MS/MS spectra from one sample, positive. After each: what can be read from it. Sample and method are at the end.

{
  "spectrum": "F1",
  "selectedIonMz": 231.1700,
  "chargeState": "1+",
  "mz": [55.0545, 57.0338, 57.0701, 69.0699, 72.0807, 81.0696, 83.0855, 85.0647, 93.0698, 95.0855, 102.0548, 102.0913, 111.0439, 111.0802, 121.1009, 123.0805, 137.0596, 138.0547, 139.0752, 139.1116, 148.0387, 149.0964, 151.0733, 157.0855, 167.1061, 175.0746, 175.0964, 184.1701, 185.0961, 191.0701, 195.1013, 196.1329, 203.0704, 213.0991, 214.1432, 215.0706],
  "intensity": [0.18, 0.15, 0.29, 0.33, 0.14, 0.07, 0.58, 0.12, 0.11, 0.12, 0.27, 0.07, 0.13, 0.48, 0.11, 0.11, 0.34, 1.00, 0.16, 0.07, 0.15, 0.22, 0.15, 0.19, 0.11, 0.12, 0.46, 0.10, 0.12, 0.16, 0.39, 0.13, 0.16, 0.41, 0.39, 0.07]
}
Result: Losses from the precursor: NH3 to 214.1432, H2O + NH3 to 196.1329. Best ion formula, uncertain: C11H23N2O3+. Confidence 0.57. Retention time: 171 s.

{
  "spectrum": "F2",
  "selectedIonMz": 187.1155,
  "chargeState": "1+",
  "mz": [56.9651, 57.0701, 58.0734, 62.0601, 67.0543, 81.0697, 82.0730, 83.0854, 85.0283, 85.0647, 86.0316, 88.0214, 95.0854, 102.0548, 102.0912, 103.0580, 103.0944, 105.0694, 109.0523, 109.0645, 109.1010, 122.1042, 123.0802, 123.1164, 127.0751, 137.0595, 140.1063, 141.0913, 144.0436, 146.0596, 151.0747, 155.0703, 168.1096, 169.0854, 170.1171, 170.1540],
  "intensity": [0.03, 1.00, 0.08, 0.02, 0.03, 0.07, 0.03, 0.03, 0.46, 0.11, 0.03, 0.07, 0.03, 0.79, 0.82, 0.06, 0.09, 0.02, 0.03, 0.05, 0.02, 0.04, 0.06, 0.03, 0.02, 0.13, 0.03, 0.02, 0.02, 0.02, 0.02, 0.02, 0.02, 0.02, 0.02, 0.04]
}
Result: Ion C9H16NO3+, likely [M+H]+ of C9H15NO3; structure open. What was isolated is the M+1 isotope of that ion. Confidence 0.77. Retention time: 171 s.

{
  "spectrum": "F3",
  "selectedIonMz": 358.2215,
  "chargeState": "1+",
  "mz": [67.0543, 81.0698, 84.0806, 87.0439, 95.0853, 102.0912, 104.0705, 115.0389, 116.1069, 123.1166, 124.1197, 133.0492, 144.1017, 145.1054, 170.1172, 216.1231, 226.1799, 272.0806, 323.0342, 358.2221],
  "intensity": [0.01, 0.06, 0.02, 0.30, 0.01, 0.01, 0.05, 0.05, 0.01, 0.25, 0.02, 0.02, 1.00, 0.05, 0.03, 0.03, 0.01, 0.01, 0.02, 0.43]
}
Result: Ion C18H32NO6+, likely [M+H]+ of C18H31NO6; structure open. Confidence 0.71. Retention time: 170 s.

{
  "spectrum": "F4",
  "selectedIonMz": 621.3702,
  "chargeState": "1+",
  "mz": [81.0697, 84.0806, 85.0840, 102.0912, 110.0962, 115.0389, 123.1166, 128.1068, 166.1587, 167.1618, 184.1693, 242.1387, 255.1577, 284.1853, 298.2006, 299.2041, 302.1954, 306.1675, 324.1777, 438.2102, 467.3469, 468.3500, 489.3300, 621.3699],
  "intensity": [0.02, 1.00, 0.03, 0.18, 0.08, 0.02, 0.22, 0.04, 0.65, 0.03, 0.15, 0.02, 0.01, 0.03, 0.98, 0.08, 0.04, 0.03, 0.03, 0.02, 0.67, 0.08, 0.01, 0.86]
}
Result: By mass alone: 166.1587 C11H20N+, 123.1166 C9H15+, 84.0806 C5H10N+. Often a marker: 84.0806 (lysine or pipecolate immonium); isomers are possible. Retention time: 176 s.

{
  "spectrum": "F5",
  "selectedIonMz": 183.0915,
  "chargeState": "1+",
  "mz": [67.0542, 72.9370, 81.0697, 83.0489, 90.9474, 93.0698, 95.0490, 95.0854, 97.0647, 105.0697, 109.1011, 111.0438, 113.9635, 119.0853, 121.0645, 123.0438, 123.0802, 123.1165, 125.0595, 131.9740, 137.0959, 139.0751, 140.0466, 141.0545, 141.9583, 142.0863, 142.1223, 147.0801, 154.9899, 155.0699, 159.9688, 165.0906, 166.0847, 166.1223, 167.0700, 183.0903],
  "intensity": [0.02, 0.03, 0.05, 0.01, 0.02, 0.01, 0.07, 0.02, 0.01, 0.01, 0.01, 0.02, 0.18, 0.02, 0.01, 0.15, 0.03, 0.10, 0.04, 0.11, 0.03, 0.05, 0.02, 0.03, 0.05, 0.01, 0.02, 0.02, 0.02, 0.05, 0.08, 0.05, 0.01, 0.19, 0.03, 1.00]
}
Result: By mass alone: 123.1165 C9H15+, 119.0853 C9H11+, 81.0697 C6H9+. Retention time: 172 s.

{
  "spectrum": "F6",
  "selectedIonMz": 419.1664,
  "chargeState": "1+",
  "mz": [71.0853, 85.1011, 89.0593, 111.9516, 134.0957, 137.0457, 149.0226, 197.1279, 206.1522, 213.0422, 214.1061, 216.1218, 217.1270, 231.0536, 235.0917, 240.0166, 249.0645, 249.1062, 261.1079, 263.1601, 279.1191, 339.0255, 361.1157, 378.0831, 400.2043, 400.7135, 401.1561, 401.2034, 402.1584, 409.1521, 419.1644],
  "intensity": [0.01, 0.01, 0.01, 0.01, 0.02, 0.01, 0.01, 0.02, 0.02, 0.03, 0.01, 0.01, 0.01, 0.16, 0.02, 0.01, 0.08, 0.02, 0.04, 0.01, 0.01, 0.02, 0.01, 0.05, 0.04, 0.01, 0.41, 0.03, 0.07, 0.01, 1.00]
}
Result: Losses from the precursor: H2O to 401.1561. Ion C20H28NaO8+, likely [M+Na]+ of C20H28O8; structure open. Retention time: 171 s.

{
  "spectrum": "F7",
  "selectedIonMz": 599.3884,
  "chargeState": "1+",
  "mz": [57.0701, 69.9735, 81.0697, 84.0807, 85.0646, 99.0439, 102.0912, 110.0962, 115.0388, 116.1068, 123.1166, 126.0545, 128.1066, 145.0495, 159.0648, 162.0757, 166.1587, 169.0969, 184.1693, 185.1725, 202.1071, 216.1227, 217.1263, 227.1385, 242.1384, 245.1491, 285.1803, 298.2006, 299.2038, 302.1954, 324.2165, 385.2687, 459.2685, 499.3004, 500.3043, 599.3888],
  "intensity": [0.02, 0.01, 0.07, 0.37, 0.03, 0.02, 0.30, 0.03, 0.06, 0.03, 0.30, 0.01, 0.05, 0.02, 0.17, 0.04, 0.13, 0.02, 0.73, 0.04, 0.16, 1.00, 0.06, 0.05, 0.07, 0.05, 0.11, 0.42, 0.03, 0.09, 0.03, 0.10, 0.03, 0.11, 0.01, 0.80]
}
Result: Best ion formula, uncertain: C31H55N2O9+. Confidence 0.67. Retention time: 170 s.

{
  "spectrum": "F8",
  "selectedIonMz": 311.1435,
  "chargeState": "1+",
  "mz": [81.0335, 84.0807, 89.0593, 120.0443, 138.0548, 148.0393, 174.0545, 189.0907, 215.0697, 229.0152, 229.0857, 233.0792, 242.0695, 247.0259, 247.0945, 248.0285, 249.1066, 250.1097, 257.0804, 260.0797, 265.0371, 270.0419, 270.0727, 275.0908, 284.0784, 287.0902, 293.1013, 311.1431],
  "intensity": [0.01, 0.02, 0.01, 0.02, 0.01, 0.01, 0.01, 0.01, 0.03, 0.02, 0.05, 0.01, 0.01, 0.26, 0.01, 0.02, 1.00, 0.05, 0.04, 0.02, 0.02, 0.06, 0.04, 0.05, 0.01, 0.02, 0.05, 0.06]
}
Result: Ion C10H20N6NaO4+, likely [M+Na]+ of C10H20N6O4; structure open. Class: Organooxygen compounds. Another ion of the same compound would help confirm this. Confidence 0.87. Retention time: 173 s.

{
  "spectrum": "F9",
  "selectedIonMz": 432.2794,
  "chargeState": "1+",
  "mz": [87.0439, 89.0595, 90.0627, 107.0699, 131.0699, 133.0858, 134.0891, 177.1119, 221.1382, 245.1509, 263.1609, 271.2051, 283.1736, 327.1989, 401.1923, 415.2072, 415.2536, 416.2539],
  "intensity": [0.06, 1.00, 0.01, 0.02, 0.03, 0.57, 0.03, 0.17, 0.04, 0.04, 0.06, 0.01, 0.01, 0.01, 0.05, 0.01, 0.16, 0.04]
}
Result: Losses from the precursor: NH3 to 415.2536. Likely Nonaethylene glycol, OCCOCCOCCOCCOCCOCCOCCOCCOCCO (C18H38O10, [M+NH4]+). Class: Organooxygen compounds. Confidence 0.87. Retention time: 174 s.
Possible structures for C18H38O10 [M+NH4]+ (probability): 0.87 Nonaethylene glycol, OCCOCCOCCOCCOCCOCCOCCOCCOCCO | 0.13 other

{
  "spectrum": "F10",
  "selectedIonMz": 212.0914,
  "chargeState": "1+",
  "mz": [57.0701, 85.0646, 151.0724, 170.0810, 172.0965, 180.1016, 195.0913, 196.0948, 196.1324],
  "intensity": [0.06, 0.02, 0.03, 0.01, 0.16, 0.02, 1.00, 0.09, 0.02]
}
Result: Composition C10H14NO4+; not identified further. A better scan would help confirm this. Much of the strong signal is not assigned to this ion. Retention time: 173 s.

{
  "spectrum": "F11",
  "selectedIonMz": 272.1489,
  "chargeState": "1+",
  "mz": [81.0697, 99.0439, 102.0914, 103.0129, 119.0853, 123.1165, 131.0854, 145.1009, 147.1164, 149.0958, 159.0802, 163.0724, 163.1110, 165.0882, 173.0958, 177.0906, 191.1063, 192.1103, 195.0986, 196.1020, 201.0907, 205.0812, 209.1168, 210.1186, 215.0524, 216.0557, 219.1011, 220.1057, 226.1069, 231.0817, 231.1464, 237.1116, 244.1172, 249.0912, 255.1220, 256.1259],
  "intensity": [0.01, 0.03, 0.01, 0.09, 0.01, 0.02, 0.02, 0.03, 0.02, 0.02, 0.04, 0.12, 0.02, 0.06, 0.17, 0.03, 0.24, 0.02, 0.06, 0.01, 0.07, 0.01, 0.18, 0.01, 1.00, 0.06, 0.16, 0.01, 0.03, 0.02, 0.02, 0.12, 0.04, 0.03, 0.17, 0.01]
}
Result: Losses from the precursor: NH3 to 255.1220, H2O + NH3 to 237.1116. Best ion formula, uncertain: C13H22NO5+. Another ion of the same compound would help confirm this. Retention time: 177 s.

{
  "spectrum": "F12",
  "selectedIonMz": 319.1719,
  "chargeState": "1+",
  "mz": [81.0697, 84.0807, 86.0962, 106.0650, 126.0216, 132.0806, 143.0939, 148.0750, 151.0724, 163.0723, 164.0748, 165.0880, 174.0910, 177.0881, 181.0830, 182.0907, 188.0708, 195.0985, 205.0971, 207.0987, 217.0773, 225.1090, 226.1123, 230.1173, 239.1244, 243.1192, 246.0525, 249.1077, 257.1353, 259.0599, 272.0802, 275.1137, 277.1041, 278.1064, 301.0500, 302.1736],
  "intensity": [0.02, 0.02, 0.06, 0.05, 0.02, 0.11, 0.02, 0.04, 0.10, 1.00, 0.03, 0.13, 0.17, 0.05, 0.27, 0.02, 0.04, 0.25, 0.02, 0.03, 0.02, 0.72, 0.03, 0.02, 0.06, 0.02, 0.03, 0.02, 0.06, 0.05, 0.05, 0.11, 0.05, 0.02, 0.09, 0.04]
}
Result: [M+H]+ of C11H22N6O5; a weak lead is COCN(CO)c1nc(NCO)nc(N(COC)COC)n1 or something close to it. Confidence 0.52. Retention time: 176 s.
Possible structures for C11H22N6O5 [M+H]+ (probability): 0.30 COCN(CO)c1nc(NCO)nc(N(COC)COC)n1 | 0.24 COCNc1nc(N(CO)COC)nc(N(CO)COC)n1 | 0.46 other

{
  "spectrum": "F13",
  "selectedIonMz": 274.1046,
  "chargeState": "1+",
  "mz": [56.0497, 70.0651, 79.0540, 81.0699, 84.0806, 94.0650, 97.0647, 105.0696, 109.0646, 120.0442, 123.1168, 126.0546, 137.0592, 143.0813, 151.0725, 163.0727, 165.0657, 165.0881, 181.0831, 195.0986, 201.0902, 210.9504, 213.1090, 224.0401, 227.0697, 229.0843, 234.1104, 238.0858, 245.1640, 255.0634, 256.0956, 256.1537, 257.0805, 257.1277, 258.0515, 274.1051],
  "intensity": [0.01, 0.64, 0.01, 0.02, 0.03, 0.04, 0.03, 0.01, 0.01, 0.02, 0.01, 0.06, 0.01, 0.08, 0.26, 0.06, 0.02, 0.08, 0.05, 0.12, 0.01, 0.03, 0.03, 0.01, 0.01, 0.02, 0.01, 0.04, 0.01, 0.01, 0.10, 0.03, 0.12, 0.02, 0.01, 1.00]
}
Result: Best ion formula, uncertain: C13H17NNaO4+. Confidence 0.68. Retention time: 171 s.
Possible structures for C13H17NO4 [M+Na]+ (probability): 0.26 CCOC(=O)C(Cc1ccc(O)cc1)NC(C)=O | 0.74 other

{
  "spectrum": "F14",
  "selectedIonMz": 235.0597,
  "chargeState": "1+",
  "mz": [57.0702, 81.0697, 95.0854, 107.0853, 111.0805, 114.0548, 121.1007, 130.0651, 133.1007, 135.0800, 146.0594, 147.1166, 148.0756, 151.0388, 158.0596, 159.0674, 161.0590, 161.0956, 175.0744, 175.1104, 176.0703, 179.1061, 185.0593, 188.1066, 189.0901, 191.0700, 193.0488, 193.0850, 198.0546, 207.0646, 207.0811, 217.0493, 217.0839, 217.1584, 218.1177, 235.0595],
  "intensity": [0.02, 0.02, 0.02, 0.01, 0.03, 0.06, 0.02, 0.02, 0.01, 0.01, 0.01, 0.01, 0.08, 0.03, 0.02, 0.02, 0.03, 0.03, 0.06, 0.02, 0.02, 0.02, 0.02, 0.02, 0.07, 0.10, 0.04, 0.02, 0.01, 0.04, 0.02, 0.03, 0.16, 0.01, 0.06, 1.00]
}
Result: Losses from the precursor: H2O to 217.0493, CO to 207.0646, C2H2O to 193.0488, CO2 to 191.0700. Ion C12H11O5+, likely [M+H]+ of C12H10O5; structure open. Retention time: 172 s.

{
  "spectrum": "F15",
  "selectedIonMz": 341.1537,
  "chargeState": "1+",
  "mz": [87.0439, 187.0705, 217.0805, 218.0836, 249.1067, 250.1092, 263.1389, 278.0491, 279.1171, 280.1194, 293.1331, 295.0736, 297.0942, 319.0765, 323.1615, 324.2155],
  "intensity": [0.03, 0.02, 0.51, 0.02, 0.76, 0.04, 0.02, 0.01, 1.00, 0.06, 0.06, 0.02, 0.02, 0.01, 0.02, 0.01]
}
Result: Ion C11H22N6NaO5+, likely [M+Na]+ of C11H22N6O5; structure open. Confidence 0.77. Retention time: 173 s.
Possible structures for C11H22N6O5 [M+Na]+ (probability): 0.20 COCNc1nc(N(CO)COC)nc(N(CO)COC)n1 | 0.17 COCN(CO)c1nc(NCO)nc(N(COC)COC)n1 | 0.63 other

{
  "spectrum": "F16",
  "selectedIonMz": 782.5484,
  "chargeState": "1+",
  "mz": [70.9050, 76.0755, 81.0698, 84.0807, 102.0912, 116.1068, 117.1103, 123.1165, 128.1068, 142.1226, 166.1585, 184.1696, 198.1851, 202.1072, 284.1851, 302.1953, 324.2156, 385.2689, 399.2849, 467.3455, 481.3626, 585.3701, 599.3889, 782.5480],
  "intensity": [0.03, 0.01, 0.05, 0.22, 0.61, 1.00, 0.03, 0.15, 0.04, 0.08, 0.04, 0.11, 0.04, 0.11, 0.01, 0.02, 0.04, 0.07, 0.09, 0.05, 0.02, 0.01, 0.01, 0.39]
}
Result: By mass alone: 116.1068 C6H14NO+, 102.0912 C5H12NO+, 84.0807 C5H10N+. Often a marker: 84.0807 (lysine or pipecolate immonium); isomers are possible. Retention time: 171 s.

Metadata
Sample origin: Alternaria
MS platform: Q Exactive
Study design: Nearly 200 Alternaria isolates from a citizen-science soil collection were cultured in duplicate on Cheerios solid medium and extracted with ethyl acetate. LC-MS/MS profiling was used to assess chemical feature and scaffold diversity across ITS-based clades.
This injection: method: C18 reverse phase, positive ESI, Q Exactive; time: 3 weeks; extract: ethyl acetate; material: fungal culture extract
Data set: Chemical and Genetic Fungal Diversity
Keywords: LCMS, ALTERNARIA
MassIVE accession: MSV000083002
